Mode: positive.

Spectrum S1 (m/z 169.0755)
115.0543 (298) C9H7+
116.0532 (52)
140.0491 (65) C10H6N+
141.0546 (74)
142.0637 (118) C10H8N+
169.0755 (999) C11H9N2+ precursor
Identity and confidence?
[M+H]+ of C11H8N2; best candidate, uncertain: Norharman, c1ccc2c(c1)[nH]c1cnccc12. Estimated probability 0.52. It comes off at 3.5 min.
Candidates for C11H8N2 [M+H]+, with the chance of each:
Norharman, c1ccc2c(c1)[nH]c1cnccc12 (52%)
5-Carboline, c1ccc2c(c1)[nH]c1ccncc12 (4%)
other (44%)

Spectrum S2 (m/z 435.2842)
93.0436 (61) C5H5N2+
97.0987 (46)
121.0398 (262) C6H5N2O+
125.0958 (108) C8H13O+
132.0800 (51) C9H10N+
139.0506 (999) C6H7N2O2+
140.0532 (118)
147.1105 (47)
153.1313 (52)
417.2713 (65) C24H37N2O4+
418.2787 (66)
435.2839 (592) C24H39N2O5+ precursor
What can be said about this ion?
Ion C24H39N2O5+, likely [M+H]+ of C24H38N2O5; structure open. Estimated probability 0.82. It comes off at 6.4 min.
Candidates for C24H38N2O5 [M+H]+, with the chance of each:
O=C(O)CCCCCCCCCCCCCCCCC(=O)Nc1ncccc1C(=O)O (in silico) (11%)
other (89%)

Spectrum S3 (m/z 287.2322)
109.1015 (30)
127.1110 (135) C8H15O+
184.1696 (999) C11H22NO+
185.1725 (109)
186.1774 (25)
What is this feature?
[M+H]+ of C15H30N2O3, probably carboxymethyl-dimethyl-[3-(octanoylamino)propyl]azanium, CCCCCCCC(=O)NCCC[N+](C)(C)CC(=O)[O-]. Estimated probability 0.82. It comes off at 4.5 min.
Candidates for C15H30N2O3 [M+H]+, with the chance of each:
carboxymethyl-dimethyl-[3-(octanoylamino)propyl]azanium, CCCCCCCC(=O)NCCC[N+](C)(C)CC(=O)[O-] (82%)
other (18%)

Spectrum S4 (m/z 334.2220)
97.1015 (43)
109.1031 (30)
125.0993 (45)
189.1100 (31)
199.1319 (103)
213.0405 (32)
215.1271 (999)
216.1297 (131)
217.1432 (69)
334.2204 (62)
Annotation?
Tentative formulas, best first: C16H32NO6+ (68% of fragment height). If C16H32NO6+: main product ions: 217.1432 C11H21O4+, 215.1271 C11H19O4+, 199.1319 C11H19O3+, 97.1015 C7H13+. It comes off at 3.8 min.

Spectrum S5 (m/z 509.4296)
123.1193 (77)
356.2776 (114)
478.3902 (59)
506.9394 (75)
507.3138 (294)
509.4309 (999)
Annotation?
Ion formula probably C30H57N2O4+. It comes off at 4.9 min.

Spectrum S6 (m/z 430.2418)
99.0437 (95) C5H7O2+
102.0918 (110) C5H12NO+
115.0393 (129) C5H7O3+
123.1169 (117) C9H15+
159.0644 (427) C7H11O4+
176.0891 (76)
216.1225 (999) C10H18NO4+
217.1247 (147)
218.1288 (52)
242.1348 (83)
430.2444 (98) C21H36NO8+ precursor
What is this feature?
[M+H]+ of C21H35NO8, probably COC(=O)CCC(=O)OCCN1C(C)(C)CC(OC(=O)CCC(=O)OC)CC1(C)C. Likely class: Carboxylic acids and derivatives. Estimated probability 0.78. It comes off at 4.2 min.
Candidates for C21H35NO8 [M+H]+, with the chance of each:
COC(=O)CCC(=O)OCCN1C(C)(C)CC(OC(=O)CCC(=O)OC)CC1(C)C (78%)
other (22%)

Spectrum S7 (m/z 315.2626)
95.0853 (23)
155.1424 (124) C10H19O+
212.2001 (999) C13H26NO+
213.2030 (105)
Best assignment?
[M+H]+ of C17H34N2O3; best candidate, uncertain: 2-[3-(decanoylamino)propyl-dimethylazaniumyl]acetate, CCCCCCCCCC(=O)NCCC[N+](C)(C)CC(=O)[O-]. Estimated probability 0.54. It comes off at 5.4 min.
Candidates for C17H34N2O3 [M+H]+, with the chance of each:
2-[3-(decanoylamino)propyl-dimethylazaniumyl]acetate, CCCCCCCCCC(=O)NCCC[N+](C)(C)CC(=O)[O-] (54%)
other (46%)

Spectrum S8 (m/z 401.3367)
99.0449 (25)
135.1195 (27)
146.0815 (25)
149.1287 (24)
281.2456 (999) C18H33O2+
282.2776 (617) C18H36NO+
283.2780 (146)
Annotation?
Ion formula probably C22H45N2O4+. Estimated probability 0.72. It comes off at 7.6 min.
Candidates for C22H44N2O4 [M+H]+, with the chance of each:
CCCCCCCCCCCCCCCC(=O)NCCN(CCO)CC(=O)O (46%)
other (54%)

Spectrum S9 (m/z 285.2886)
183.1730 (94) C12H23O+
226.2176 (40) C14H28NO+
240.2309 (999) C15H30NO+
241.2340 (177)
285.2927 (63) C17H37N2O+ precursor
Identity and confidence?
[M+H]+ of C17H36N2O; probably N-[3-(Dimethylamino)propyl]dodecanamide, CCCCCCCCCCCC(=O)NCCCN(C)C or a near isomer. Likely class: Fatty Acyls. Estimated probability 0.90. It comes off at 6.3 min.
Candidates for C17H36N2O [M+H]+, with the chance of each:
N-[3-(Dimethylamino)propyl]dodecanamide, CCCCCCCCCCCC(=O)NCCCN(C)C (90%)
other (10%)

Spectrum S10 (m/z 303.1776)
125.0961 (27) C8H13O+
215.1262 (214) C11H19O4+
216.1296 (69)
241.1350 (30)
301.1618 (45)
303.1777 (999) C15H27O6+ precursor
Annotation?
[M+H]+ of C15H26O6; best candidate, uncertain: Tributyrin (C4:0), CCCC(=O)OCC(COC(=O)CCC)OC(=O)CCC. A better scan would help confirm this. Estimated probability 0.50. It comes off at 3.8 min.
Candidates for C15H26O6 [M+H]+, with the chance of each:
Tributyrin (C4:0), CCCC(=O)OCC(COC(=O)CCC)OC(=O)CCC (50%)
2,3-bis(2-methylpropanoyloxy)propyl 2-methylpropanoate, CC(C)C(=O)OCC(COC(=O)C(C)C)OC(=O)C(C)C (12%)
other (38%)

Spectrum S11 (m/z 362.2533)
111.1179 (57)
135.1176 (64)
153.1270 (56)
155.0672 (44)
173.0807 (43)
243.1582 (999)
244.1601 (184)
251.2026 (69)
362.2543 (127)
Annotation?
Tentative formulas, best first: C18H36NO6+ (78% of fragment height). If C18H36NO6+: assigned ions: 251.2026 C16H27O2+, 243.1582 C13H23O4+, 173.0807 C8H13O4+, 153.1270 C10H17O+, 135.1176 C10H15+, 111.1179 C8H15+. It comes off at 4.6 min.

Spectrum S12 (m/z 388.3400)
269.2460 (999) C17H33O2+
270.2495 (145)
271.2504 (36)
388.3392 (125) C22H46NO4+ precursor
Identity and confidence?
Ion C22H46NO4+, likely [M]+ of C22H46NO4; structure open. Estimated probability 0.73. It comes off at 7.7 min.
Candidates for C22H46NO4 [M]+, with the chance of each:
CCCCCCCCCCCCCCC(=O)OCC[N+](C)(CCO)CCO (in silico) (14%)
CCCCCCCCCCCCCC(=O)OCCC[N+](C)(CCO)CCO (in silico) (3%)
other (83%)

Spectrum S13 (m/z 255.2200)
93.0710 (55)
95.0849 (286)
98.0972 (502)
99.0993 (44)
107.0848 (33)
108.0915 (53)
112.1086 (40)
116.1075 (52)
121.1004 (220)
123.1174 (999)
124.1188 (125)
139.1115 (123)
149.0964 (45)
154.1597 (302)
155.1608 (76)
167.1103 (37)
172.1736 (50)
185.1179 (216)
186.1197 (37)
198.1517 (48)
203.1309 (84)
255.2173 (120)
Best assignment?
By mass alone: 154.1597 C10H20N+, 98.0972 C6H12N+. It comes off at 4.9 min.

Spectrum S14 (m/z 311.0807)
92.0493 (49) C6H6N+
108.0451 (349) C6H6NO+
109.0456 (28)
125.0577 (23)
127.0496 (44) C5H7N2O2+
141.0510 (59)
154.0607 (87) C6H8N3O2+
155.0665 (74)
156.0108 (294) C6H6NO2S+
156.0766 (999) C6H10N3O2+
157.0137 (27)
157.0785 (48)
173.0575 (83)
218.0218 (81)
230.0789 (47)
245.1016 (107) C12H13N4O2+
311.0798 (135) C12H15N4O4S+ precursor
What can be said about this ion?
[M+H]+ of C12H14N4O4S, probably Sulfadimethoxine, COc1cc(NS(=O)(=O)c2ccc(N)cc2)nc(OC)n1. Likely class: Benzene and substituted derivatives. Estimated probability 0.78. It comes off at 4.8 min.
Candidates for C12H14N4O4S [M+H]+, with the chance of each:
Sulfadimethoxine, COc1cc(NS(=O)(=O)c2ccc(N)cc2)nc(OC)n1 (78%)
sulphamoprine, COc1cc(OC)nc(NS(=O)(=O)c2ccc(N)cc2)n1 (9%)
Sulfadoxine, COc1ncnc(NS(=O)(=O)c2ccc(N)cc2)c1OC (5%)
other (8%)

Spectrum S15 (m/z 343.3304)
255.2302 (770) C16H31O2+
256.2340 (177)
257.2383 (41)
282.2779 (999) C18H36NO+
283.2788 (264)
284.2894 (40)
326.3080 (156) C20H40NO2+
327.3141 (50)
343.3259 (52)
Which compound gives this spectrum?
Ion C20H43N2O2+, likely [M+H]+ of C20H42N2O2; structure open. Estimated probability 0.96. It comes off at 7.6 min.
Candidates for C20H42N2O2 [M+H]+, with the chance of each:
N-[2-(2-hydroxyethylamino)ethyl]hexadecanamide, CCCCCCCCCCCCCCCC(=O)NCCNCCO (30%)
CCCCCCCCCCCCCCCC(=O)N(CCN)CCO (in silico) (9%)
other (61%)

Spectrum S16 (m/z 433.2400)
317.1905 (98) C14H30NaO6+
375.2309 (217) C17H36NaO7+
376.2332 (52)
433.2388 (999) C19H38NaO9+ precursor
Annotation?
Ion C19H38NaO9+, likely [M+Na]+ of C19H38O9; structure open. A better scan would help confirm this. Estimated probability 0.89. It comes off at 4.8 min.
Candidates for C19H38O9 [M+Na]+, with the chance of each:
CCCCOCCOCCOCCOCCOCCOCCOCCC(=O)O (16%)
other (84%)

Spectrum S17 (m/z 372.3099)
109.0993 (34)
253.2150 (999) C16H29O2+
254.2188 (166)
254.2463 (330) C16H32NO+
255.2453 (67)
268.2607 (144) C17H34NO+
269.2649 (75)
372.3103 (80) C21H42NO4+ precursor
What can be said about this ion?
Ion formula probably C21H42NO4+. Estimated probability 0.64. It comes off at 7.0 min.
Candidates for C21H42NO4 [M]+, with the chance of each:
CCCCCCCCCCCC(CC(=O)OCC[N+](C)(C)C)OC(C)=O (in silico) (11%)
other (89%)

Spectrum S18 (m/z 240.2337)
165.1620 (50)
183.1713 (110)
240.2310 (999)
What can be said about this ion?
Ion formula probably C15H30NO+. A better scan would help confirm this. It comes off at 6.2 min.

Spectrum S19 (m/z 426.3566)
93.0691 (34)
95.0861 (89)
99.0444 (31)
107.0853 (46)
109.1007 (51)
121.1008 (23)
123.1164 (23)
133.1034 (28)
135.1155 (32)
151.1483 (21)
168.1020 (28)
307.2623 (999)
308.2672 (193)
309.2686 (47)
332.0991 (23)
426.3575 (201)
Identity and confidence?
Tentative formulas, best first: C25H48NO4+ (92% of fragment height). Top candidate: [M+H]+ of C25H47NO4. If C25H48NO4+: main product ions: 307.2623 C20H35O2+, 109.1007 C8H13+, 107.0853 C8H11+, 95.0861 C7H11+. It comes off at 7.9 min.

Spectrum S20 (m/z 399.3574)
281.2453 (38)
296.2938 (999) C19H38NO+
297.2965 (206)
298.2986 (22)
Annotation?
[M+H]+ of C23H46N2O3; probably pendecamaine, CCCCCCCCCCCCCCCC(=O)NCCC[N+](C)(C)CC(=O)[O-] or a near isomer. Likely class: Carboxylic acids and derivatives. Estimated probability 0.80. It comes off at 7.8 min.
Candidates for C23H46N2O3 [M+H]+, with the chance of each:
pendecamaine, CCCCCCCCCCCCCCCC(=O)NCCC[N+](C)(C)CC(=O)[O-] (80%)
other (20%)

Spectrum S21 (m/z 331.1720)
199.1328 (67) C11H19O3+
215.1212 (50)
257.1359 (51)
259.1505 (795) C11H24NaO5+
260.1538 (113)
273.1664 (142)
329.1588 (83)
331.1720 (999) C14H28NaO7+ precursor
Identity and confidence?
Ion C14H28NaO7+, likely [M+Na]+ of C14H28O7; structure open. A better scan would help confirm this. Estimated probability 0.84. It comes off at 4.2 min.
Candidates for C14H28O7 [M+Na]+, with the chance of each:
CCCOCCOCCOCCOCCOCCC(=O)O (13%)
2-[2-[2-[2-(2-butoxyethoxy)ethoxy]ethoxy]ethoxy]acetic acid, CCCCOCCOCCOCCOCCOCC(=O)O (9%)
CC(CO)OCC(C)OCC(C)OCC(C)OCC(=O)O (3%)
other (75%)

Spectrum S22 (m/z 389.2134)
149.0232 (49) C8H5O3+
315.1740 (71) C14H28NaO6+
316.1774 (50)
317.1947 (341)
318.1935 (42)
331.2084 (220)
387.1942 (46)
389.2144 (999) C17H34NaO8+ precursor
Identity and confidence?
Ion C17H34NaO8+, likely [M+Na]+ of C17H34O8; structure open. A better scan would help confirm this. Estimated probability 0.88. It comes off at 4.7 min.
Candidates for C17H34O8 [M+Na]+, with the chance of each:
CC(O)COC(C)COC(C)COC(C)COC(C)COCC(=O)O (in silico) (8%)
CC(CO)OCC(C)OCC(C)OCC(C)OCC(C)OCC(=O)O (in silico) (6%)
other (86%)

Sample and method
Organism listed for the study: Homo sapiens
Instrument: maXis
This injection: health: no asthma; material: child mattress dust
Study: Mattress Dust
Accession: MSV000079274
